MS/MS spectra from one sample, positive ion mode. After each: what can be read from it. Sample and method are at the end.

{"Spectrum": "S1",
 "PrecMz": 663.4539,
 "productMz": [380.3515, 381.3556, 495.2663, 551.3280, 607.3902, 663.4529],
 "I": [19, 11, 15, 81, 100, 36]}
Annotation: Likely Tris(2,4-di-tert-butylphenyl)phosphate, CC(C)(C)c1ccc(OP(=O)(Oc2ccc(C(C)(C)C)cc2C(C)(C)C)Oc2ccc(C(C)(C)C)cc2C(C)(C)C)c(C(C)(C)C)c1 (C42H63O4P, [M+H]+). RT = 12.6 min Energy setting: 23.
Peak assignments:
- m/z 495.2663 C30H40O4P+ (loss of C12H24)
- m/z 551.3280 C34H48O4P+ (loss of C8H16)
- m/z 607.3902 C38H56O4P+ (loss of C4H8)
- m/z 663.4529 precursor
Ranked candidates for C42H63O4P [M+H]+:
- Tris(2,4-di-tert-butylphenyl)phosphate, CC(C)(C)c1ccc(OP(=O)(Oc2ccc(C(C)(C)C)cc2C(C)(C)C)Oc2ccc(C(C)(C)C)cc2C(C)(C)C)c(C(C)(C)C)c1, p=78%
- something else, p=22%

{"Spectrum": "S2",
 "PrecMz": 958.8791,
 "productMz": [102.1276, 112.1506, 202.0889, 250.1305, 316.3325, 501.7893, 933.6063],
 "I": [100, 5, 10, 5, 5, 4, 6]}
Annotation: Tentative composition C61H116NO6+. RT = 12.6 min Energy setting: 23.

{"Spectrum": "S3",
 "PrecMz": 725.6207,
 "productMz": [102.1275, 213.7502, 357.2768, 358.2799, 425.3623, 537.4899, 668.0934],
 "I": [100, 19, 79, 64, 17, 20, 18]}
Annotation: Ion formula C49H82NaO2+; adduct and structure open. A better scan would help confirm this. Much of the strong signal is not assigned to this ion. RT = 12.6 min Energy setting: 23.

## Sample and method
Organism: Homo sapiens
Acquired on: Thermo Orbitrap Exploris 240
Study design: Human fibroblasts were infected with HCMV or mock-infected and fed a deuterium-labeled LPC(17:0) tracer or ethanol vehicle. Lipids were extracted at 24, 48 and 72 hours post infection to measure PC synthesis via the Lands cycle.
Sample metadata: material: cultured fibroblast cells; strain: HFF-hTERT fibroblasts; treatment: mock infection; time: 48 hours post infection; infection status: Uninfected
Data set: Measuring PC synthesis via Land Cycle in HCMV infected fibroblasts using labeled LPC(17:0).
